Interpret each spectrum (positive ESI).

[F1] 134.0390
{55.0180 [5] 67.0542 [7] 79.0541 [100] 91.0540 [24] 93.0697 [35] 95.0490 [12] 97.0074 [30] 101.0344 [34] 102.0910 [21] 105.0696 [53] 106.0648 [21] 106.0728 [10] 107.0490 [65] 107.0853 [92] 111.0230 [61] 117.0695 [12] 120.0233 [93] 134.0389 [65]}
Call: Unknown. RT 18 s.

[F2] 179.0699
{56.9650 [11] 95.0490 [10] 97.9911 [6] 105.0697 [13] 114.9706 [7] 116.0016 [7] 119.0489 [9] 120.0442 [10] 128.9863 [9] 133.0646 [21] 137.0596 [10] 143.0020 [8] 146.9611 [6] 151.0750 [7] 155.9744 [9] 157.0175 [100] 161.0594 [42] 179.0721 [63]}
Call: Mass differences fit H2O to 161.0594, CH2O2 to 133.0646, C2H2O3 to 105.0697. By mass alone: 137.0596 C8H9O2+, 105.0697 C8H9+, 95.0490 C6H7O+. RT 19 s.

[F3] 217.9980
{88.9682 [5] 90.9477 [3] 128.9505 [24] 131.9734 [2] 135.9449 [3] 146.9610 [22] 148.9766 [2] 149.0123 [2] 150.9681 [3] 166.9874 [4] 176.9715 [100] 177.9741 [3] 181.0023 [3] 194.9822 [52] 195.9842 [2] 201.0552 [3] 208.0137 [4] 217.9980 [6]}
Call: Reads as inorganic or metal-containing ion. Confidence 0.80. RT 19 s.

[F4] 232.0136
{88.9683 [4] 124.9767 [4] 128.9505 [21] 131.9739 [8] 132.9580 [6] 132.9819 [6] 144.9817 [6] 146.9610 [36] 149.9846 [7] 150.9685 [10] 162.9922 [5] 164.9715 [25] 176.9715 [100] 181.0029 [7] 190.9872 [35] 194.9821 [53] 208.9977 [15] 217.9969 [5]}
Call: Reads as inorganic or metal-containing ion. Confidence 0.80. RT 19 s.

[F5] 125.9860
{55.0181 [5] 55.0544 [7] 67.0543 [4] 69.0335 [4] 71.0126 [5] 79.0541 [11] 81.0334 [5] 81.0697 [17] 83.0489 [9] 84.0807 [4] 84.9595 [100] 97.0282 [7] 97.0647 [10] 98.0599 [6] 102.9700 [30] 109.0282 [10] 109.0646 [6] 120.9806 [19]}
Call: Reads as calcium adduct ion (CaC3H4NO2+). Confidence 0.65. RT 19 s.

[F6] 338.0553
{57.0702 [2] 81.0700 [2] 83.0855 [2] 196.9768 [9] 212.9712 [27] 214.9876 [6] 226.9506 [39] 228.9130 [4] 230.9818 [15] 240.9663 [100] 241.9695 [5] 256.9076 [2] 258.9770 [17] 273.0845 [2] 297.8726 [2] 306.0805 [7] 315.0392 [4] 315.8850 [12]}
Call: Reads as inorganic or metal-containing ion. Confidence 0.80. RT 20 s.

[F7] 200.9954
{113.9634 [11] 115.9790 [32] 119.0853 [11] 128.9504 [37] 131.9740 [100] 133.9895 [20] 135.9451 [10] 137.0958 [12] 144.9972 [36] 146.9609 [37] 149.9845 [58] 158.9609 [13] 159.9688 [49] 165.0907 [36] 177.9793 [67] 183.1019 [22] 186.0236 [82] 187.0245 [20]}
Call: Reads as iron adduct ion (FeC5H9N2O3+). Confidence 0.91. RT 20 s.

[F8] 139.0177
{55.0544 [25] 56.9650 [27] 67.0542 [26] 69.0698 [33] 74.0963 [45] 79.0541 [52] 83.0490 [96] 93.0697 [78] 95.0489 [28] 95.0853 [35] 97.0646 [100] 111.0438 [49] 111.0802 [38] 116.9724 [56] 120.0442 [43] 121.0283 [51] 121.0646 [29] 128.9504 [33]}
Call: By mass alone: 55.0544 C4H7+. RT 20 s.

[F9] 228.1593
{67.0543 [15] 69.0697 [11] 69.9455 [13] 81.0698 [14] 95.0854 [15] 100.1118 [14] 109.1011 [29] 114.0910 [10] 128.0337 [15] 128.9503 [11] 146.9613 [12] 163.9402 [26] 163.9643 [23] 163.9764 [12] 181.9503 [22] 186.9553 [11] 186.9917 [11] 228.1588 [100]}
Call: Best ion formula, uncertain: C12H22NO3+. A better scan would help confirm this. Confidence 0.87. RT 21 s.
Fragment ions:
- 67.0543 C5H7+
- 69.0697 C5H9+
- 81.0698 C6H9+
- 95.0854 C7H11+
- 109.1011 C8H13+
- 228.1588 C12H22NO3+ (precursor)

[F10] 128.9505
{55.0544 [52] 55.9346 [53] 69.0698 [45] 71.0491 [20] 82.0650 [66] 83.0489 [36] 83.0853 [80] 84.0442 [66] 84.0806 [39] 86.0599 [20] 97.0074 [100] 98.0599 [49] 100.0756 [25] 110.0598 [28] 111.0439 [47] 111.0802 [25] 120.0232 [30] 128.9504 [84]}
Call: No annotation. RT 22 s.

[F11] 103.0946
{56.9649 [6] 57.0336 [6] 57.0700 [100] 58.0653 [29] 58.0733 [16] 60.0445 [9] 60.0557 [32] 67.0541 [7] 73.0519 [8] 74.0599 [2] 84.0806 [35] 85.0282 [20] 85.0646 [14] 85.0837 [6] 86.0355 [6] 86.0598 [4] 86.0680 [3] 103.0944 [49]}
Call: Composition C5H12NO+; not identified further. The selected precursor is its M+1 isotope peak. Confidence 0.98. RT 23 s.

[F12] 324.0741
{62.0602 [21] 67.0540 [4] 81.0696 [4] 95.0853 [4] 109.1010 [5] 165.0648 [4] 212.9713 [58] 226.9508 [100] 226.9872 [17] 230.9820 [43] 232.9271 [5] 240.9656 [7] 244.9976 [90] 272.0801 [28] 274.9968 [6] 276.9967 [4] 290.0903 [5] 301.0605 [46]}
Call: Reads as metal adduct ion. Confidence 0.53. RT 23 s.

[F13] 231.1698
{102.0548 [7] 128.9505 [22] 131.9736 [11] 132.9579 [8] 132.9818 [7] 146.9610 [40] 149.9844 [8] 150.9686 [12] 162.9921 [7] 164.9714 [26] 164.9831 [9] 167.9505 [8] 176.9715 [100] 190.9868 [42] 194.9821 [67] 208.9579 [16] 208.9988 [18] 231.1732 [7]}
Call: Composition C11H23N2O3+; not identified further. A better scan would help confirm this. Much of the strong signal is not assigned to this ion. RT 23 s.

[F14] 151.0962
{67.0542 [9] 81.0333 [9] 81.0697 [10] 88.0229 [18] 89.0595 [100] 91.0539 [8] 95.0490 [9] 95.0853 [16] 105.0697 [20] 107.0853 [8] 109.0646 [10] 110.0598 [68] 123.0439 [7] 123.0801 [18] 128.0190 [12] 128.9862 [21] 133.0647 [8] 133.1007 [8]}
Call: C6H15O4+; most likely C6H14O4 as [M+H]+. No structure assigned. RT 23 s.

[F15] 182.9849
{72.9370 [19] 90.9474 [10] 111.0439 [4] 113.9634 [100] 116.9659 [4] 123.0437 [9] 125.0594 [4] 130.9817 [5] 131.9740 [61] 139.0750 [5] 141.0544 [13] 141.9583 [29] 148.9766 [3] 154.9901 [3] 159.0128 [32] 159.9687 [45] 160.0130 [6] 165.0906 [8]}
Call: Reads as iron adduct ion (FeC5H7N2O2+). Confidence 0.93. RT 24 s.

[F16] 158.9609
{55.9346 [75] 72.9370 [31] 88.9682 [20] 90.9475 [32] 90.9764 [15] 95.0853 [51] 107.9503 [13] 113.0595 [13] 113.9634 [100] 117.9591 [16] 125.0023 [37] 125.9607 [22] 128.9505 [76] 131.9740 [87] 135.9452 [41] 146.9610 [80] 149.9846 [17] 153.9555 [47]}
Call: Reads as inorganic or metal-containing ion. Confidence 0.80. RT 24 s.

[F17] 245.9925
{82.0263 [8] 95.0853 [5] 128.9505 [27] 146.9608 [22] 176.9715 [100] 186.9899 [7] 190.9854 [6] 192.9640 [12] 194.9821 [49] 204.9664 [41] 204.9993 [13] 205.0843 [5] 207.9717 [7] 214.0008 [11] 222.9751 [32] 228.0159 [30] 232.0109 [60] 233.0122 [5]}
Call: Reads as inorganic or metal-containing ion. A better scan would help confirm this. Confidence 0.78. RT 24 s.

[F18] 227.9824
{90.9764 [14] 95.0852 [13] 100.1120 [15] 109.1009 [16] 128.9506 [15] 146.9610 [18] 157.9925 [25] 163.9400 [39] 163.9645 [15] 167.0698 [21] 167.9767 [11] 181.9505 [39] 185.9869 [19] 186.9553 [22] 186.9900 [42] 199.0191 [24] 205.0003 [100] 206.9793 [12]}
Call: Reads as iron adduct ion (FeC6H8N2O4+). A better scan would help confirm this. Confidence 0.75. RT 25 s.

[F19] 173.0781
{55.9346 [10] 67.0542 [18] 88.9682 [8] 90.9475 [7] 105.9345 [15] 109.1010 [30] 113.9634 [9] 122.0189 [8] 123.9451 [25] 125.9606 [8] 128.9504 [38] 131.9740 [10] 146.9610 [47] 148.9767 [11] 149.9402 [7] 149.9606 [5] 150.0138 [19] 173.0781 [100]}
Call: Reads as inorganic or metal-containing ion. A better scan would help confirm this. Confidence 0.78. RT 25 s.

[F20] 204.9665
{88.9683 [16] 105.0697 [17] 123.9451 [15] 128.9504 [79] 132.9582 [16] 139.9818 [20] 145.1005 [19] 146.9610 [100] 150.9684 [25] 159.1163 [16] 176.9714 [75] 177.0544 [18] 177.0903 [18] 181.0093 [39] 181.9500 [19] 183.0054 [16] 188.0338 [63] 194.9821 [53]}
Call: Reads as inorganic or metal-containing ion. A better scan would help confirm this. Confidence 0.78. RT 25 s.

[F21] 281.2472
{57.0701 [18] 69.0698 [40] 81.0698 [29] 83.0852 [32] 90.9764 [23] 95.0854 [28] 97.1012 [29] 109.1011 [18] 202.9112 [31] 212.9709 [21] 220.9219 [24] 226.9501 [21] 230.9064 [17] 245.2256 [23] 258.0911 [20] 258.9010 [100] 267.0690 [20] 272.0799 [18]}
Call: Composition C18H33O2+; not identified further. Much of the strong signal is not assigned to this ion. RT 26 s.

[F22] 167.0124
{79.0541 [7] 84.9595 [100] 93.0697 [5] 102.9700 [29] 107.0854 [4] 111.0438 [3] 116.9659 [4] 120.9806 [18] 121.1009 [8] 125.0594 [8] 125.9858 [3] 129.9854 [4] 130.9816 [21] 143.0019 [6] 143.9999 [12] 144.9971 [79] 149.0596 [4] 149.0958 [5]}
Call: Reads as inorganic or metal-containing ion. Confidence 0.80. RT 26 s.

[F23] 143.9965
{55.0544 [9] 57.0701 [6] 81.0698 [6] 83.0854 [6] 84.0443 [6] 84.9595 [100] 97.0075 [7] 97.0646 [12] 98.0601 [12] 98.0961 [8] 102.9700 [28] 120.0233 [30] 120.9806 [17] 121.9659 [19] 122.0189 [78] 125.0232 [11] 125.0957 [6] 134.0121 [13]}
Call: Unassigned. RT 26 s.

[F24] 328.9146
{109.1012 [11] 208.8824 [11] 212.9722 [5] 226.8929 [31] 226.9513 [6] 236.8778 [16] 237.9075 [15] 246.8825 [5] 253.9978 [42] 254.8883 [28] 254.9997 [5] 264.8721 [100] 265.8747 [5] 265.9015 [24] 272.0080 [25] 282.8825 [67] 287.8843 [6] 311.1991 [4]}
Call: Reads as inorganic or metal-containing ion. Confidence 0.65. RT 27 s.

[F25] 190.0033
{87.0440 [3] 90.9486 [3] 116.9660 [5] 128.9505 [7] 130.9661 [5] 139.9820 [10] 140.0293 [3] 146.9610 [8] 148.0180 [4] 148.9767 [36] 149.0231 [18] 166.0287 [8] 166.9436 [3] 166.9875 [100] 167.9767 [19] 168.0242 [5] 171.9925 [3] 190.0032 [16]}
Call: Reads as inorganic or metal-containing ion. Confidence 0.80. RT 29 s.

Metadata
Mass spectrometer: Q Exactive
Method: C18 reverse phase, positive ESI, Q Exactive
Run type: blank
Title: Chemical and Genetic Fungal Diversity
